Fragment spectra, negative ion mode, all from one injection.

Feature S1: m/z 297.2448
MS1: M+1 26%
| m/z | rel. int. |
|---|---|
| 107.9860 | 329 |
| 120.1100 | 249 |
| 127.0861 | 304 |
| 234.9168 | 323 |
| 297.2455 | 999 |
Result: Tentative composition C18H33O3-. Eluted at 177 s. Energy setting: 30.

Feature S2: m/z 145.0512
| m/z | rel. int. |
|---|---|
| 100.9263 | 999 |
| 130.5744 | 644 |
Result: Composition C6H9O4-; not identified further. This scan alone may not settle the call. Much of the strong signal is not assigned to this ion. The spectrum may be mixed. Eluted at 177 s. Energy setting: 30.

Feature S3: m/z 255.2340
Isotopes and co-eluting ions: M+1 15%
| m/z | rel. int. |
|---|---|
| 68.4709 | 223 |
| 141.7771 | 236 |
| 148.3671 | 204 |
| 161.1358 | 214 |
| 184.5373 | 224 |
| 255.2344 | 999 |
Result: Tentative composition C16H31O2-. This scan alone may not settle the call. Much of the strong signal is not assigned to this ion. Eluted at 177 s. Energy setting: 30.

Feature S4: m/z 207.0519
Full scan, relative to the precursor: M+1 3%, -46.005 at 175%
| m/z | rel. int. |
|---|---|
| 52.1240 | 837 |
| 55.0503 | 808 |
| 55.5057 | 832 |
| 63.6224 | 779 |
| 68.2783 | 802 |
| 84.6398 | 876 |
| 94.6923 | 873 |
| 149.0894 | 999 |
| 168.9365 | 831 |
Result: Tentative composition C7H11O7-. Much of the strong signal is not assigned to this ion. Eluted at 177 s. Energy setting: 30.

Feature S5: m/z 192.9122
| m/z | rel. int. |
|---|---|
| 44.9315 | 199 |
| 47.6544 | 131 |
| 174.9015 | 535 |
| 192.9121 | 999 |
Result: Reads as inorganic or metal-containing ion. This scan alone may not settle the call. Eluted at 178 s. Energy setting: 30.

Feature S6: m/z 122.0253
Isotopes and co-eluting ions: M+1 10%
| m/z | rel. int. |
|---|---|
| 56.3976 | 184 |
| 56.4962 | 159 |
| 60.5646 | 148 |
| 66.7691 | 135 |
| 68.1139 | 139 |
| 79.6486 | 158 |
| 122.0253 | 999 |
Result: Composition C6H4NO2-; not identified further. This scan alone may not settle the call. Eluted at 178 s. Energy setting: 30.

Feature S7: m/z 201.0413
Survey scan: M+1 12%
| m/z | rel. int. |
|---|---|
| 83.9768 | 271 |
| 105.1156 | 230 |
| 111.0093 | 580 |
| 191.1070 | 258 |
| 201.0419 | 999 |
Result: Tentative composition C8H9O6-. Eluted at 178 s. Energy setting: 30.

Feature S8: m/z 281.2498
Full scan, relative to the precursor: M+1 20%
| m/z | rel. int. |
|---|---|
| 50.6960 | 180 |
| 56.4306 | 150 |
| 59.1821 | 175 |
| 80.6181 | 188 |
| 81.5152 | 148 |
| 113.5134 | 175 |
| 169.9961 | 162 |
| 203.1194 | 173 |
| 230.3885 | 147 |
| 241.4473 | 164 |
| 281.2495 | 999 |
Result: Composition C18H33O2-; not identified further. This scan alone may not settle the call. Much of the strong signal is not assigned to this ion. Eluted at 178 s. Energy setting: 30.

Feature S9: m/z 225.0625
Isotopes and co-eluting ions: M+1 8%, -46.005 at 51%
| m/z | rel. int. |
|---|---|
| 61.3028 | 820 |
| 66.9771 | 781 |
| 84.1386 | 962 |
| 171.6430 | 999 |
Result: Composition C7H13O8-; not identified further. This scan alone may not settle the call. Much of the strong signal is not assigned to this ion. Eluted at 179 s. Energy setting: 30.

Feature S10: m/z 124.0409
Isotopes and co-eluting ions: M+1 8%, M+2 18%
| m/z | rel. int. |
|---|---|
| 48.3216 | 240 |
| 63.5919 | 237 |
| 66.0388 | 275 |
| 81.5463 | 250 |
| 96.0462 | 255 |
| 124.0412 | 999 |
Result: Tentative composition C6H6NO2-. This scan alone may not settle the call. Eluted at 179 s. Energy setting: 30.

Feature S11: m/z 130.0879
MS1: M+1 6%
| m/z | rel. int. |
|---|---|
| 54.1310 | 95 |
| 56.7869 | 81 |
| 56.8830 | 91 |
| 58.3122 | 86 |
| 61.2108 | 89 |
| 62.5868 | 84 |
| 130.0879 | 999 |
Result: Composition C6H12NO2-; not identified further. This scan alone may not settle the call. Eluted at 179 s. Energy setting: 30.

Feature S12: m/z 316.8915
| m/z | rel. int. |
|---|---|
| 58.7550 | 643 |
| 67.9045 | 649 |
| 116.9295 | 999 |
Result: Reads as inorganic or metal-containing ion. This scan alone may not settle the call. Eluted at 179 s. Energy setting: 30.

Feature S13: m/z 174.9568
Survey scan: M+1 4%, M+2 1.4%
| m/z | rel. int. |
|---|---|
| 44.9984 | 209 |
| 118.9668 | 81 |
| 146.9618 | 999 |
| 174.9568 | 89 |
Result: Reads as inorganic or metal-containing ion. Eluted at 179 s. Energy setting: 30.

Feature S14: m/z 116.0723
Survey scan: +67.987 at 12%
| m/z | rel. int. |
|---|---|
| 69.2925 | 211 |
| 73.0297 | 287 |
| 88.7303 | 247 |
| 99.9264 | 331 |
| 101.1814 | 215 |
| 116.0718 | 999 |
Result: Composition C5H10NO2-; not identified further. This scan alone may not settle the call. Eluted at 179 s. Energy setting: 30.

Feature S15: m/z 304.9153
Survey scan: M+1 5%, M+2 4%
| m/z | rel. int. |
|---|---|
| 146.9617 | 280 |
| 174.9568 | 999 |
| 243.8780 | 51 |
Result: Reads as inorganic or metal-containing ion. This scan alone may not settle the call. Eluted at 180 s. Energy setting: 30.

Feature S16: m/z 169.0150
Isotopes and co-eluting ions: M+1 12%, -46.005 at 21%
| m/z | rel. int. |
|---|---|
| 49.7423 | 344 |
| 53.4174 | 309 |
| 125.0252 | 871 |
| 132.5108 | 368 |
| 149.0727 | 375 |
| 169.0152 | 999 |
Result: Composition C7H5O5-; not identified further. Eluted at 180 s. Energy setting: 30.

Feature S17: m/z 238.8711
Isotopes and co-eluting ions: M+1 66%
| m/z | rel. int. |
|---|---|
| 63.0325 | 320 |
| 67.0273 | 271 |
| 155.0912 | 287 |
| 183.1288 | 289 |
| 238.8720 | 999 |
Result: Reads as inorganic or metal-containing ion. This scan alone may not settle the call. Eluted at 181 s. Energy setting: 30.

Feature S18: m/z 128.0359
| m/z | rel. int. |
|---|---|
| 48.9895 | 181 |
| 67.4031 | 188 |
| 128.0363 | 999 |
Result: Composition C5H6NO3-; not identified further. This scan alone may not settle the call. Eluted at 181 s. Energy setting: 30.

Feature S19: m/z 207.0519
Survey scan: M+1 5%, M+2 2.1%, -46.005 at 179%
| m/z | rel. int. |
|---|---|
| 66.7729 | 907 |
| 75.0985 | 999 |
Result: Tentative composition C7H11O7-. This scan alone may not settle the call. Much of the strong signal is not assigned to this ion. Eluted at 182 s. Energy setting: 30.

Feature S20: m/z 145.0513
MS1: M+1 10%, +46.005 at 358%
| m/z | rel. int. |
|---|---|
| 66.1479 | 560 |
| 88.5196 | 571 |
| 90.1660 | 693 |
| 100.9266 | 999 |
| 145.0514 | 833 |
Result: Composition C6H9O4-; not identified further. This scan alone may not settle the call. Much of the strong signal is not assigned to this ion. Eluted at 182 s. Energy setting: 30.

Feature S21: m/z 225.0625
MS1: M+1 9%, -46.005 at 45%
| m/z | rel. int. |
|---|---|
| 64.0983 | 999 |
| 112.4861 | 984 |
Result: Composition C7H13O8-; not identified further. This scan alone may not settle the call. Much of the strong signal is not assigned to this ion. Eluted at 183 s. Energy setting: 30.

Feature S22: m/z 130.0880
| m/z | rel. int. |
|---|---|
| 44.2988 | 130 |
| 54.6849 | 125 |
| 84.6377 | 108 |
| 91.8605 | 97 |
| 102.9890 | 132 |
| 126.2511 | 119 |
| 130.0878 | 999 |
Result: Tentative composition C6H12NO2-. This scan alone may not settle the call. Eluted at 183 s. Energy setting: 30.

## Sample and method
Mass spectrometer: Thermo Orbitrap Exploris 120
Group: psychrophile
Material: sterilized milk culture
Strain: isolate A40
Method: negative ion mode
Treatment: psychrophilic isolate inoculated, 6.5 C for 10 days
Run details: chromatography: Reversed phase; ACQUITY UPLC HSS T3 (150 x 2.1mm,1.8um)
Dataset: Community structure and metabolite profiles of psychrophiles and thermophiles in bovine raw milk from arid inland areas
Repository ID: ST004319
